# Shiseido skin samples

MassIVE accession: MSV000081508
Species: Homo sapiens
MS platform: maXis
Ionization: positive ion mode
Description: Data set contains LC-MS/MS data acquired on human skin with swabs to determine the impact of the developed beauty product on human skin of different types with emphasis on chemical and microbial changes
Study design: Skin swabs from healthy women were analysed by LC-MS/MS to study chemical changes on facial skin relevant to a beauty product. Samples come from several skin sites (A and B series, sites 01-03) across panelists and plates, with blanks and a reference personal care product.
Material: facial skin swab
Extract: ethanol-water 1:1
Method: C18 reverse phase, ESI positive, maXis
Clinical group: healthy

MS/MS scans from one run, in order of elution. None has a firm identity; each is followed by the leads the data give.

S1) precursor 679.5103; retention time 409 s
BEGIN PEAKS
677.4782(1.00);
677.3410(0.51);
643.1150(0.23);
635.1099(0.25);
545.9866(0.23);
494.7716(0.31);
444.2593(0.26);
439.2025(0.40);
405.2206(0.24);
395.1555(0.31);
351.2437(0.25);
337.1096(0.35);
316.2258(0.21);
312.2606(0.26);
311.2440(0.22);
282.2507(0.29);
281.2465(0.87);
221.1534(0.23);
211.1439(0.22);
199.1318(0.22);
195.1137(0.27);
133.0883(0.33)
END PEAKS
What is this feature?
Tentative composition C38H72NaO8+. Another ion of the same compound would help confirm this.

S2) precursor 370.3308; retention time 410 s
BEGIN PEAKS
370.3341(1.00) (precursor);
368.2556(0.08);
352.3209(0.05) (C22H42NO2+);
337.2788(0.03);
337.2038(0.04);
325.3727(0.03);
324.3333(0.08);
309.2786(0.15) (C20H37O2+);
263.0783(0.04);
262.1256(0.04);
261.0621(0.03);
195.1780(0.04);
107.0921(0.07);
106.0853(0.58) (C4H12NO2+)
END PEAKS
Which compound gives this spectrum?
The ion is C22H44NO3+. This scan alone may not settle the call.

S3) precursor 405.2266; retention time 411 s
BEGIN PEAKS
387.3122(0.10);
326.2724(0.19);
325.2720(1.00) (C18H38NaO3+);
313.2723(0.06)
END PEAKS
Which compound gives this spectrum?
Likely 2-(2-tetradecoxyethoxy)ethyl hydrogen sulfate, CCCCCCCCCCCCCCOCCOCCOS(=O)(=O)O or a close isomer (C18H38O6S, [M+Na]+). Likely class: Organic sulfuric acids and derivatives. Another ion of the same compound would help confirm this.

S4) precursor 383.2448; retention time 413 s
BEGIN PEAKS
383.2404(0.04);
321.1212(0.04);
304.2932(0.11);
303.2899(0.15) (C18H39O3+);
264.0811(0.07);
254.0767(0.04);
233.0721(0.04);
223.0177(0.05);
197.2400(0.04);
187.0274(0.28) (C4H11O6S+);
157.1175(0.07);
155.1791(0.04) (C11H23+);
112.1140(0.12);
107.0706(1.00) (C4H11O3+)
END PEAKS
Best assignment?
C18H39O6S+; most likely C18H38O6S as [M+H]+. No structure assigned. Another ion of the same compound would help confirm this.

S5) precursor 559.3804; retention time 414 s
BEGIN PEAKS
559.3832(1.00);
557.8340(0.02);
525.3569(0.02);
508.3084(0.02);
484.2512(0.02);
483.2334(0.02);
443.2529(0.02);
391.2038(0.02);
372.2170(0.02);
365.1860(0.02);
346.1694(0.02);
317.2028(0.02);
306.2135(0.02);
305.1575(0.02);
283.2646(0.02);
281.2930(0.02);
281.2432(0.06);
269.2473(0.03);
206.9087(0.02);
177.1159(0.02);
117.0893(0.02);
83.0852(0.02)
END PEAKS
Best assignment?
The ion is C28H56NaO9+. Another ion of the same compound would help confirm this.

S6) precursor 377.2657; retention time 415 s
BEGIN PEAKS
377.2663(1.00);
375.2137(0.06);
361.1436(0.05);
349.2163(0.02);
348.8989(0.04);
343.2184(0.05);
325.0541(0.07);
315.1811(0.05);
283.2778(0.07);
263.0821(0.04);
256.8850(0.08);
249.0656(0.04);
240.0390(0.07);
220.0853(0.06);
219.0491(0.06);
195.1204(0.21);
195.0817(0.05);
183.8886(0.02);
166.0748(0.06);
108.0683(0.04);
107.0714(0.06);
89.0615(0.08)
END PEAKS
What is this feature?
Tentative composition C21H38NaO4+. Another ion of the same compound would help confirm this.

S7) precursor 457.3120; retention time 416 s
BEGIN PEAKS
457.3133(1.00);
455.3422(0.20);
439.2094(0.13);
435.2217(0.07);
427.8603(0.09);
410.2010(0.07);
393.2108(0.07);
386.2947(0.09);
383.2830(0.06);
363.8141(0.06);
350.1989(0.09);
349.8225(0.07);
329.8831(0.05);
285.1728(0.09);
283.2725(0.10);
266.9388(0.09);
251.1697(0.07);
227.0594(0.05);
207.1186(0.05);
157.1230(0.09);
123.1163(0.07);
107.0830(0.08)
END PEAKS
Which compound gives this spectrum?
The ion is C23H46NaO7+. Another ion of the same compound would help confirm this.

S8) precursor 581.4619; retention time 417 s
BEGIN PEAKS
581.4641(1.00) (precursor);
463.2419(0.16);
443.2608(0.22);
419.3329(0.23) (C23H47O6+);
347.2818(0.27) (C19H39O5+);
293.2338(0.16) (C15H33O5+);
289.2344(0.20) (C16H33O4+);
283.2619(0.24) (C18H35O2+);
281.2460(0.72) (C18H33O2+);
276.2296(0.20);
275.2236(0.66) (C15H31O4+);
270.2515(0.20);
269.2458(0.71) (C17H33O2+);
255.2301(0.21) (C16H31O2+);
235.1901(0.19) (C12H27O4+);
221.1753(0.32) (C11H25O4+);
217.1807(0.19) (C12H25O3+);
203.1636(0.64) (C11H23O3+);
149.1156(0.22) (C7H17O3+);
145.1204(0.23);
133.0881(0.38);
131.1073(0.80) (C7H15O2+)
END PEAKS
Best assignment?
C31H65O9+; most likely C31H64O9 as [M+H]+. No structure assigned. This scan alone may not settle the call.
Possible structures for C31H64O9 [M+H]+ (probability): OCCCCOCCCCOCCCCOCCCCOCCCCOCCCCOCCCCOCCCO (in silico), p=11%; not listed, p=89%

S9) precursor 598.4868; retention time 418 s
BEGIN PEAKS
598.4913(0.69) (precursor);
583.4678(0.12);
582.4688(0.39);
581.4639(1.00) (C31H65O9+);
576.8269(0.05);
491.3937(0.06);
419.3358(0.06);
365.2958(0.06);
348.2779(0.04);
347.2773(0.23);
307.2456(0.09);
293.2336(0.09) (C15H33O5+);
281.2544(0.05);
276.2200(0.04) (C14H30NO4+);
275.2234(0.20) (C15H31O4+);
269.2469(0.05) (C17H33O2+);
221.1750(0.07) (C11H25O4+);
203.1628(0.28) (C11H23O3+);
163.1297(0.06);
149.1171(0.12) (C7H17O3+);
145.1248(0.09);
131.1074(0.29) (C7H15O2+)
END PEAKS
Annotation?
Tentative composition C31H68NO9+.
Possible structures for C31H64O9 [M+NH4]+ (probability): OCCCCOCCCCOCCCCOCCCCOCCCCOCCCCOCCCCOCCCO (in silico), p=16%; not listed, p=84%

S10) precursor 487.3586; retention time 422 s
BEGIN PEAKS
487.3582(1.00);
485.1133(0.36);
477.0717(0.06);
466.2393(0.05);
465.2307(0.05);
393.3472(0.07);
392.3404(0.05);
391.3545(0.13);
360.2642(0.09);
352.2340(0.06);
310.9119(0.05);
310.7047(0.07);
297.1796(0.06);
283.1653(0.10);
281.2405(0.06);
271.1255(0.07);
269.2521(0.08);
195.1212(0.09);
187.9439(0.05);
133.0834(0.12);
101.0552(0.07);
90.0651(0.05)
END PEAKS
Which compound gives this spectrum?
Tentative composition C25H52NaO7+. Another ion of the same compound would help confirm this.

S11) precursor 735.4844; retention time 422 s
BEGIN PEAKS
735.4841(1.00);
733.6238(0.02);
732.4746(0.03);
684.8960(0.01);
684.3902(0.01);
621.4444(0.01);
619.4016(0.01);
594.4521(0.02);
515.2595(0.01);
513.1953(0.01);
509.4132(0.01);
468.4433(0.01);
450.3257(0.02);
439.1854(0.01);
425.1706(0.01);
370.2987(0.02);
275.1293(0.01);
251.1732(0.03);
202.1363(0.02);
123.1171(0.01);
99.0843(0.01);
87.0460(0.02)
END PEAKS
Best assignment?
By mass alone: 87.0460 C4H7O2+. Formula: undetermined. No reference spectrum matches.

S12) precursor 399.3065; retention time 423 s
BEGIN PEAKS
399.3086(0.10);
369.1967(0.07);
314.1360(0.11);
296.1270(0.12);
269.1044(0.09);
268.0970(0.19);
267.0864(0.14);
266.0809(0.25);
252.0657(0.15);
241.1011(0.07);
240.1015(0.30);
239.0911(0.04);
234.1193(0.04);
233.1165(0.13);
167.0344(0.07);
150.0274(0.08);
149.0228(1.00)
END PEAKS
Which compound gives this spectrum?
Tentative composition C21H44NaO5+. Another ion of the same compound would help confirm this.

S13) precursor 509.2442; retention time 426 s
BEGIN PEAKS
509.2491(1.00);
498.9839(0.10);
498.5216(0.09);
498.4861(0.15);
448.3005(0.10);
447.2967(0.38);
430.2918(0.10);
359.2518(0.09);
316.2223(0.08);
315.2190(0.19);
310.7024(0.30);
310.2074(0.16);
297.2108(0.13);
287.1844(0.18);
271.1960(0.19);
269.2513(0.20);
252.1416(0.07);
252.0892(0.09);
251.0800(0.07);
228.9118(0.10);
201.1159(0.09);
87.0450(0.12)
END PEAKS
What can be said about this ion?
By mass alone: 87.0450 C4H7O2+. Formula: undetermined. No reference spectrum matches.

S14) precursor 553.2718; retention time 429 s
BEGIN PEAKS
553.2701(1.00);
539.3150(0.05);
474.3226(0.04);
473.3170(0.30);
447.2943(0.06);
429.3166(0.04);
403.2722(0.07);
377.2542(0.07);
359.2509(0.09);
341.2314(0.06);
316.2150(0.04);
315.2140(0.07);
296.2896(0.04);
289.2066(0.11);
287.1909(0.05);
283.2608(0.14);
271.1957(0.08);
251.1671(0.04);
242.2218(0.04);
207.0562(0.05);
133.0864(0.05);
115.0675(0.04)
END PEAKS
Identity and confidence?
Precursor loses SO3 to 473.3170. Formula: undetermined. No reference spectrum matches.

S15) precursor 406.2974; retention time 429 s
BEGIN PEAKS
406.2979(0.60) (precursor);
141.0403(0.04);
140.0378(1.00) (C3H10NO3S+)
END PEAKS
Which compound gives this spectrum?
Tentatively 2-[methyl(octadecanoyl)amino]ethanesulfonic acid, CCCCCCCCCCCCCCCCCC(=O)N(C)CCS(=O)(=O)O or a related isomer (C21H43NO4S, [M+H]+). Likely class: Fatty Acyls.
Possible structures for C21H43NO4S [M+H]+ (probability): 2-[methyl(octadecanoyl)amino]ethanesulfonic acid, CCCCCCCCCCCCCCCCCC(=O)N(C)CCS(=O)(=O)O, p=50%; not listed, p=50%

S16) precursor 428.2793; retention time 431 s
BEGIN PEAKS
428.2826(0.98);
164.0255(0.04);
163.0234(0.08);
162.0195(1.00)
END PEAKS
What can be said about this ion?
Tentative composition C21H43NNaO4S+.
Possible structures for C21H43NO4S [M+Na]+ (probability): 2-[methyl(octadecanoyl)amino]ethanesulfonic acid, CCCCCCCCCCCCCCCCCC(=O)N(C)CCS(=O)(=O)O, p=51%; not listed, p=49%

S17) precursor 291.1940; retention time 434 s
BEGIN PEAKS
281.9985(0.05);
273.1693(0.05);
180.0757(0.14);
180.0311(0.04);
179.0688(0.88) (C10H11O3+ from *OC(=O)C=Cc1ccc(OC)cc1);
162.0594(0.07);
161.0596(1.00) (C10H9O2+ from *C(=O)C=Cc1ccc(OC)cc1);
153.9814(0.04)
END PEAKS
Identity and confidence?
[M+H]+ of C18H26O3, probably Octinoxate, CCCCC(CC)COC(=O)C=Cc1ccc(OC)cc1. This scan alone may not settle the call.
Possible structures for C18H26O3 [M+H]+ (probability): Octinoxate, CCCCC(CC)COC(=O)C=Cc1ccc(OC)cc1, p=72%; octyl 3-(4-methoxyphenyl)prop-2-enoate, CCCCCCCCOC(=O)C=Cc1ccc(OC)cc1, p=6%; octan-2-yl (E)-3-(4-methoxyphenyl)prop-2-enoate, CCCCCCC(C)OC(=O)C=Cc1ccc(OC)cc1, p=3%; not listed, p=19%

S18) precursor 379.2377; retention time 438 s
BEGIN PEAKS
362.2097(0.05) (C24H28NO2+);
251.0845(0.10) (C15H11N2O2+);
250.0862(1.00) (C16H12NO2+);
236.1579(0.04);
232.0771(0.54);
213.0308(0.04);
206.1015(0.04);
204.0864(0.10);
113.1334(0.06) (C8H17+)
END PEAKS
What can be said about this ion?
Tentatively Octocrylene, CCCCC(CC)COC(=O)C(C#N)=C(c1ccccc1)c1ccccc1 (C24H27NO2, [M+NH4]+). Likely class: Benzene and substituted derivatives.
Possible structures for C24H27NO2 [M+NH4]+ (probability): Octocrylene, CCCCC(CC)COC(=O)C(C#N)=C(c1ccccc1)c1ccccc1, p=54%; not listed, p=46%

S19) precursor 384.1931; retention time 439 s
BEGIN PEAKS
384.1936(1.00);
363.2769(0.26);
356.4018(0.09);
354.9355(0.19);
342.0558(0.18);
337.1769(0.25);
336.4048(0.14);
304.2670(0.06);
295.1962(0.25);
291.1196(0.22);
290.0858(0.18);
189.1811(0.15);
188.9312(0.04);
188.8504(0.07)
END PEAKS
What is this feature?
The ion is C24H27NNaO2+. Another ion of the same compound would help confirm this.

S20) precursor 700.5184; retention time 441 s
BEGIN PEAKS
700.5219(0.79) (precursor);
256.2353(0.11);
255.2322(1.00) (C16H31O2+)
END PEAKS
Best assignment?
Tentatively CCCCCCCCCCCCCC(=O)OCCOCCOCCOCCOCCOCCOCCOCCOCCOCCOC or a related isomer (C35H70O12, [M+NH4]+).
Possible structures for C35H70O12 [M+NH4]+ (probability): CCCCCCCCCCCCCC(=O)OCCOCCOCCOCCOCCOCCOCCOCCOCCOCCOC, p=68%; not listed, p=32%

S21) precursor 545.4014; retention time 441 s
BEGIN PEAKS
545.4019(1.00);
543.3998(0.09);
543.2599(0.03);
542.9991(0.04);
536.8384(0.04);
471.2568(0.03);
456.8156(0.03);
450.7710(0.03);
421.2976(0.03);
334.2787(0.04);
316.9773(0.04);
297.2788(0.04) (C19H37O2+);
286.2070(0.03);
284.2610(0.07);
283.2627(0.45) (C18H35O2+);
273.1252(0.03);
221.1348(0.03);
177.1071(0.03);
133.0861(0.05);
131.0021(0.03);
109.1046(0.03);
81.0298(0.03) (C3H6NaO+)
END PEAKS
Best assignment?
C28H58NaO8+; most likely C28H58O8 as [M+Na]+. No structure assigned. Another ion of the same compound would help confirm this.

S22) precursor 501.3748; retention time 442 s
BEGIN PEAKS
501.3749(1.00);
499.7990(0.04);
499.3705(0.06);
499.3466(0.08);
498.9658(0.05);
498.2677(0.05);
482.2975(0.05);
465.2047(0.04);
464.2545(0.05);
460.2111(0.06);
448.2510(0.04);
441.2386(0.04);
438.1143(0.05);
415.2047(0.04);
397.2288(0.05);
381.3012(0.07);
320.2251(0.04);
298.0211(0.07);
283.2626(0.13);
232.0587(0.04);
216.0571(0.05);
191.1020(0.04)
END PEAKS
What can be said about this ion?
The ion is C26H54NaO7+. Another ion of the same compound would help confirm this.
